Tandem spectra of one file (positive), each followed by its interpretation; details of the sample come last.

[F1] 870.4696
87.0447|110 <C4H7O2+>
91.0396|115 <C3H7O3+>
97.0289|198 <C5H5O2+>
109.1014|167 <C8H13+>
123.1172|164 <C9H15+>
127.0395|171 <C6H7O3+>
135.1170|126 <C10H15+>
145.0500|286 <C6H9O4+>
149.1330|113 <C11H17+>
159.0656|247 <C7H11O4+>
163.0604|280 <C6H11O5+>
173.1329|111 <C13H17+>
177.0753|269
243.2110|351 <C18H27+>
261.2215|1000 <C18H29O+>
262.2236|193
335.2586|258 <C21H35O3+>
353.2683|366
Call: Ion formula probably C40H72NO19+. Eluted at 12.6 min.

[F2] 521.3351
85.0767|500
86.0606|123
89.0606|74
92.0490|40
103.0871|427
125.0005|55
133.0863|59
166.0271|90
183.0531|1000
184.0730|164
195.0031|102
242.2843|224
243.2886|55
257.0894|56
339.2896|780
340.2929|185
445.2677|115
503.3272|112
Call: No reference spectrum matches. No formula scored well. Losses from the precursor: H2O to 503.3272. Low-mass fragments fit 103.0871 C4H11N2O+, 89.0606 C4H9O2+, 86.0606 C4H8NO+, 85.0767 C4H9N2+. Eluted at 12.6 min.

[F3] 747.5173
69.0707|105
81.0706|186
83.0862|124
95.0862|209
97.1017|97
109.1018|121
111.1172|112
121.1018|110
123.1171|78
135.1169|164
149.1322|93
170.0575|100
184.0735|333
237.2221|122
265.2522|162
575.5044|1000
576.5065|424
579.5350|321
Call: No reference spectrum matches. Ranked ion formulas (unconfirmed): C40H76O10P+ 0.64; C42H71N2O9+ 0.12. If right, neutral C40H75O10P, [M+H]+. Assuming C40H76O10P+: peaks explained: 579.5350 C37H71O4+, 575.5044 C37H67O4+, 237.2221 C16H29O+, 149.1322 C11H17+, 135.1169 C10H15+, 123.1171 C9H15+, 121.1018 C9H13+, 111.1172 C8H15+, 109.1018 C8H13+, 97.1017 C7H13+, 95.0862 C7H11+, 83.0862 C6H11+, 81.0706 C6H9+, 69.0707 C5H9+. Eluted at 12.6 min.

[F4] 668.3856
81.0706|155 <C6H9+>
85.0290|73 <C4H5O2+>
91.0395|151 <C3H7O3+>
95.0861|179 <C7H11+>
109.1018|136 <C8H13+>
121.1014|158 <C9H13+>
123.1172|133 <C9H15+>
127.1123|77 <C8H15O+>
135.1171|150 <C10H15+>
137.1327|143 <C10H17+>
145.0494|141 <C6H9O4+>
151.1481|74 <C11H19+>
163.0601|252 <C6H11O5+>
217.1951|1000 <C16H25+>
235.2060|973 <C16H27O+>
236.2093|165
309.2423|713 <C19H33O3+>
310.2473|129
Call: Ion formula probably C31H58NO14+. Eluted at 12.6 min.

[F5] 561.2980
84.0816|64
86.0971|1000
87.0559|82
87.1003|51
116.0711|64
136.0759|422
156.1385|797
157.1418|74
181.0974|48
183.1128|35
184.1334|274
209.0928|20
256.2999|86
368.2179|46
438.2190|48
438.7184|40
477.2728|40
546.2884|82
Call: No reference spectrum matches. No formula scored well. Low-mass fragments fit 116.0711 C5H10NO2+, 87.0559 C3H7N2O+, 86.0971 C5H12N+, 84.0816 C5H10N+. Eluted at 12.7 min.

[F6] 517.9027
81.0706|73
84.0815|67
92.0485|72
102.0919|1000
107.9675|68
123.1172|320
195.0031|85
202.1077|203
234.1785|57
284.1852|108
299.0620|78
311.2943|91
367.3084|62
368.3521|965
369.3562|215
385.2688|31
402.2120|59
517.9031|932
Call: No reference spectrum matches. No formula scored well. Low-mass fragments fit 123.1172 C9H15+, 102.0919 C5H12NO+, 84.0815 C5H10N+, 81.0706 C6H9+. Eluted at 12.7 min.

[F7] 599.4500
69.0455|25
81.0705|26 <C6H9+>
89.0605|53
97.1015|21 <C7H13+>
121.1012|27 <C9H13+>
123.1172|28 <C9H15+>
133.0860|30
147.1173|18 <C11H15+>
165.1638|24 <C12H21+>
179.1802|18 <C13H23+>
245.2261|190
246.2294|26
256.2990|23
263.2374|181 <C18H31O+>
264.2411|51
337.2745|93 <C19H38NaO3+>
338.2770|25
599.4498|1000 <C32H64NaO8+ (precursor)>
Call: [M+Na]+ of C32H64O8; probably CC(O)CCCCCCCCCCCCCCCCCCCCCC(O)CCOC1OC(CO)C(O)C(O)C1O or a near isomer. Likely class: Fatty Acyls. This ion alone may not settle the call. Eluted at 12.7 min.

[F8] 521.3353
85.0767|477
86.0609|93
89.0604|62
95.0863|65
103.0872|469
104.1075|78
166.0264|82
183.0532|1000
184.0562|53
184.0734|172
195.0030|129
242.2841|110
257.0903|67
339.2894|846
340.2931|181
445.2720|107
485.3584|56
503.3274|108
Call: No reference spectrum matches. No formula scored well. Losses from the precursor: H2O to 503.3274. Low-mass fragments fit 104.1075 C5H14NO+, 103.0872 C4H11N2O+, 95.0863 C7H11+, 89.0604 C4H9O2+, 86.0609 C4H8NO+, 85.0767 C4H9N2+. Eluted at 12.8 min.

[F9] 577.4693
57.0708|225 <C4H9+>
67.0551|138 <C5H7+>
69.0707|313 <C5H9+>
71.0500|161 <C4H7O+>
71.0864|243 <C5H11+>
81.0706|396 <C6H9+>
83.0863|600 <C6H11+>
85.1019|165 <C6H13+>
95.0862|565 <C7H11+>
97.1018|1000 <C7H13+>
109.1017|455 <C8H13+>
111.1174|659 <C8H15+>
123.1172|328 <C9H15+>
125.1329|316 <C9H17+>
137.1325|236 <C10H17+>
151.1485|135 <C11H19+>
361.3834|159
379.3939|428 <C26H51O+>
Call: [M+H]+ of C32H64O8; probably CC(O)CCCCCCCCCCCCCCCCCCCCCC(O)CCOC1OC(CO)C(O)C(O)C1O or a near isomer. Likely class: Fatty Acyls. Eluted at 12.8 min.
Possible structures for C32H64O8 [M+H]+ (probability): CC(O)CCCCCCCCCCCCCCCCCCCCCC(O)CCOC1OC(CO)C(O)C(O)C1O (0.38); none of these (0.62)

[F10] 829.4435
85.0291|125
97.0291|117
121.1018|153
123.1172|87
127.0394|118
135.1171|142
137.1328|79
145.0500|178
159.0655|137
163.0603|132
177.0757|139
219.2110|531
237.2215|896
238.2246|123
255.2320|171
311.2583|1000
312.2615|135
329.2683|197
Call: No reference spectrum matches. No formula scored well. Low-mass fragments fit 137.1328 C10H17+, 135.1171 C10H15+, 123.1172 C9H15+, 121.1018 C9H13+, 97.0291 C5H5O2+, 85.0291 C4H5O2+. Eluted at 12.8 min.

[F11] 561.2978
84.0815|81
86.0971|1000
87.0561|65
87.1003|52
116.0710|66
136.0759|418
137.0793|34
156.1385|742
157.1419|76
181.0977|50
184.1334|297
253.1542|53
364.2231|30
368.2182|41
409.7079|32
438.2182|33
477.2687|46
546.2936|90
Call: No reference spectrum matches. No formula scored well. Low-mass fragments fit 116.0710 C5H10NO2+, 87.0561 C3H7N2O+, 86.0971 C5H12N+, 84.0815 C5H10N+. Eluted at 12.8 min.

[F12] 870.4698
85.0291|114 <C4H5O2+>
95.0861|101 <C7H11+>
97.0290|168 <C5H5O2+>
109.1017|102 <C8H13+>
123.1172|117 <C9H15+>
127.0393|179 <C6H7O3+>
135.1171|115 <C10H15+>
145.0497|266 <C6H9O4+>
149.1327|103 <C11H17+>
159.0653|157 <C7H11O4+>
163.0602|221 <C6H11O5+>
163.1482|117 <C12H19+>
177.0759|199 <C7H13O5+>
243.2108|321 <C18H27+>
261.2214|1000 <C18H29O+>
262.2248|138
335.2582|154 <C21H35O3+>
353.2686|321 <C21H37O4+>
Call: Ion formula probably C40H72NO19+. Eluted at 12.8 min.

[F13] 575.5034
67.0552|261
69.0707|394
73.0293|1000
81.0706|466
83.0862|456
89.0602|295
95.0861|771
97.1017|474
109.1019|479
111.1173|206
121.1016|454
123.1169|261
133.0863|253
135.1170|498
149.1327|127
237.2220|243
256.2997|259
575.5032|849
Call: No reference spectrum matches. No formula scored well. Low-mass fragments fit 149.1327 C11H17+, 135.1170 C10H15+, 123.1169 C9H15+, 121.1016 C9H13+, 111.1173 C8H15+, 109.1019 C8H13+, 97.1017 C7H13+, 95.0861 C7H11+, 89.0602 C4H9O2+, 83.0862 C6H11+, 81.0706 C6H9+, 73.0293 C3H5O2+, 69.0707 C5H9+, 67.0552 C5H7+. Eluted at 12.9 min.

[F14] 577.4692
57.0708|234 <C4H9+>
67.0550|127 <C5H7+>
69.0707|312 <C5H9+>
71.0499|130 <C4H7O+>
71.0864|278 <C5H11+>
81.0706|393 <C6H9+>
83.0862|612 <C6H11+>
85.1019|177 <C6H13+>
95.0862|550 <C7H11+>
97.1018|1000 <C7H13+>
109.1017|394 <C8H13+>
111.1173|659 <C8H15+>
123.1172|316 <C9H15+>
125.1328|354 <C9H17+>
137.1326|250 <C10H17+>
361.3817|170
379.3934|452 <C26H51O+>
380.3974|129
Call: [M+H]+ of C32H64O8; probably CC(O)CCCCCCCCCCCCCCCCCCCCCC(O)CCOC1OC(CO)C(O)C(O)C1O or a near isomer. Likely class: Fatty Acyls. Eluted at 12.9 min.
Possible structures for C32H64O8 [M+H]+ (probability): CC(O)CCCCCCCCCCCCCCCCCCCCCC(O)CCOC1OC(CO)C(O)C(O)C1O (0.38); none of these (0.62)

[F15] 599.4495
81.0705|23 <C6H9+>
89.0605|57
95.0859|29 <C7H11+>
109.1018|27 <C8H13+>
121.1016|19 <C9H13+>
161.1324|24 <C12H17+>
165.1641|16 <C12H21+>
175.1486|17 <C13H19+>
245.2269|123 <C18H29+>
246.2310|22
263.2372|152 <C18H31O+>
264.2397|20
321.1679|30
337.2747|72
338.2780|22
437.3910|17
485.3601|24
599.4503|1000 <C32H64NaO8+ (precursor)>
Call: [M+Na]+ of C32H64O8; probably CC(O)CCCCCCCCCCCCCCCCCCCCCC(O)CCOC1OC(CO)C(O)C(O)C1O or a near isomer. Likely class: Fatty Acyls. This ion alone may not settle the call. Eluted at 12.9 min.

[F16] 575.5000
67.0553|376 <C5H7+>
69.0707|483 <C5H9+>
73.0291|1000 <C3H5O2+>
81.0706|645 <C6H9+>
83.0863|581 <C6H11+>
89.0604|263
93.0706|218 <C7H9+>
95.0861|682 <C7H11+>
97.1018|432 <C7H13+>
109.1018|346 <C8H13+>
111.1176|266 <C8H15+>
121.1015|534 <C9H13+>
123.1173|234 <C9H15+>
135.1173|441 <C10H15+>
137.1328|198 <C10H17+>
149.1328|241 <C11H17+>
265.2530|207 <C18H33O+>
575.5035|808 <C37H67O4+ (precursor)>
Call: C37H67O4+; most likely C37H68O5 as [M+H-H2O]+. No structure assigned. Likely class: Glycerolipids. Eluted at 13.0 min.

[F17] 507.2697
57.0708|14
69.0708|14
71.0862|13
95.0862|14
97.0654|14
107.9674|15
176.9925|67 <C3H7NaO5P+>
184.0731|47
195.0031|1000 <C3H9NaO6P+>
196.0064|30
265.1049|116
266.1081|16
313.2739|341 <C19H37O3+>
314.2771|77
325.2741|14
353.3056|14
467.2045|22
507.2639|89
Call: Likely the lipid LPG 16:0 (C22H45O9P, [M+Na]+). Eluted at 13.0 min.

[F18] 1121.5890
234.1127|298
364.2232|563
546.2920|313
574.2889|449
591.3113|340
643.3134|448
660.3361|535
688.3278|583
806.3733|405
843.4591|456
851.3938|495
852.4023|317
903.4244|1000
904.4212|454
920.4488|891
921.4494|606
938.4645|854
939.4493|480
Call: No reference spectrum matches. No formula scored well. Eluted at 13.0 min.

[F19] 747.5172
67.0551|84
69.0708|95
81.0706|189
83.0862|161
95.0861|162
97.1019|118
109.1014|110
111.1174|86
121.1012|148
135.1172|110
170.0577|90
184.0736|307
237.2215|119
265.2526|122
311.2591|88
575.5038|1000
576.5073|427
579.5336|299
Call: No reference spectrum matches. Ranked ion formulas (unconfirmed): C42H71N2O9+ 0.17. Low-mass fragments fit 135.1172 C10H15+, 121.1012 C9H13+, 111.1174 C8H15+, 109.1014 C8H13+, 97.1019 C7H13+, 95.0861 C7H11+, 83.0862 C6H11+, 81.0706 C6H9+, 69.0708 C5H9+, 67.0551 C5H7+. Eluted at 13.0 min.

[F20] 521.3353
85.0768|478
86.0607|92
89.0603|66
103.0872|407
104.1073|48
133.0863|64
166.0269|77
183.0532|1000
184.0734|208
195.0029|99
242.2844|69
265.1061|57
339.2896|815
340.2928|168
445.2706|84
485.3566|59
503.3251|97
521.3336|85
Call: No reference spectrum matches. No formula scored well. Low-mass fragments fit 103.0872 C4H11N2O+, 89.0603 C4H9O2+, 86.0607 C4H8NO+, 85.0768 C4H9N2+. Eluted at 13.0 min.

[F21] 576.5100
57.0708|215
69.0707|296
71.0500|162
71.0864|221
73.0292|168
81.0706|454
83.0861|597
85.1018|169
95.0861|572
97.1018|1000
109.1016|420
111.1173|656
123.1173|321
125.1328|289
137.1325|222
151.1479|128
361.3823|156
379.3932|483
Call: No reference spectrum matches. Ranked ion formulas (unconfirmed): C35H66N3O3+ 0.37. Low-mass fragments fit 137.1325 C10H17+, 125.1328 C9H17+, 123.1173 C9H15+, 111.1173 C8H15+, 109.1016 C8H13+, 97.1018 C7H13+, 95.0861 C7H11+, 85.1018 C6H13+, 83.0861 C6H11+, 81.0706 C6H9+, 73.0292 C3H5O2+, 71.0864 C5H11+, 71.0500 C4H7O+, 69.0707 C5H9+, 57.0708 C4H9+. Eluted at 13.0 min.

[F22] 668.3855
81.0706|93 <C6H9+>
85.0291|147 <C4H5O2+>
91.0396|138 <C3H7O3+>
95.0862|185 <C7H11+>
109.1015|97 <C8H13+>
121.1014|105 <C9H13+>
123.1171|112 <C9H15+>
127.0392|131 <C6H7O3+>
135.1170|132 <C10H15+>
137.1327|156 <C10H17+>
145.0498|141 <C6H9O4+>
151.1486|152 <C11H19+>
163.0602|218 <C6H11O5+>
217.1954|1000 <C16H25+>
218.1989|152
235.2058|1000 <C16H27O+>
236.2095|137
309.2427|417 <C19H33O3+>
Call: Ion formula probably C31H58NO14+. Eluted at 13.0 min.

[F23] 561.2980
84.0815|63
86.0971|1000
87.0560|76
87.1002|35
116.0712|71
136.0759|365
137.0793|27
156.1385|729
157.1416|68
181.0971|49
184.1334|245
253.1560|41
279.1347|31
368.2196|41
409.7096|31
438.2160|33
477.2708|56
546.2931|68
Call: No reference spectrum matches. No formula scored well. Low-mass fragments fit 116.0712 C5H10NO2+, 87.0560 C3H7N2O+, 86.0971 C5H12N+, 84.0815 C5H10N+. Eluted at 13.0 min.

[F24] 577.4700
57.0708|238 <C4H9+>
67.0551|119 <C5H7+>
69.0707|327 <C5H9+>
71.0500|187 <C4H7O+>
71.0864|245 <C5H11+>
81.0706|388 <C6H9+>
83.0862|611 <C6H11+>
85.1018|166 <C6H13+>
95.0862|486 <C7H11+>
97.1018|1000 <C7H13+>
109.1016|383 <C8H13+>
111.1173|610 <C8H15+>
123.1172|319 <C9H15+>
125.1328|285 <C9H17+>
137.1327|200 <C10H17+>
151.1483|130 <C11H19+>
361.3819|145
379.3931|424
Call: [M+H]+ of C32H64O8; probably CC(O)CCCCCCCCCCCCCCCCCCCCCC(O)CCOC1OC(CO)C(O)C(O)C1O or a near isomer. Likely class: Fatty Acyls. Eluted at 13.1 min.
Possible structures for C32H64O8 [M+H]+ (probability): CC(O)CCCCCCCCCCCCCCCCCCCCCC(O)CCOC1OC(CO)C(O)C(O)C1O (0.37); none of these (0.63)

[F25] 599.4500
69.0455|15
71.0859|15 <C5H11+>
89.0603|62
92.0417|54
95.0862|46 <C7H11+>
109.1017|28 <C8H13+>
123.1172|23 <C9H15+>
133.0862|69
163.1490|16 <C12H19+>
165.1649|17 <C12H21+>
179.1803|14 <C13H23+>
245.2263|102
263.2379|124 <C18H31O+>
337.2728|50 <C19H38NaO3+>
338.2773|24
419.3097|17
485.3622|19
599.4500|1000 <C32H64NaO8+ (precursor)>
Call: [M+Na]+ of C32H64O8; probably CC(O)CCCCCCCCCCCCCCCCCCCCCC(O)CCOC1OC(CO)C(O)C(O)C1O or a near isomer. Likely class: Fatty Acyls. This ion alone may not settle the call. Eluted at 13.1 min.

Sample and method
Species: Nostoc punctiforme
Instrument: Q Exactive
Preparation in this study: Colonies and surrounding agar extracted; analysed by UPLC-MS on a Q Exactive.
Extract: colony and surrounding agar
Strain: ATCC 29133 (PCC 73102)
Genotype: wild type
Data set: Nostoc punctiforme ATCC 29133
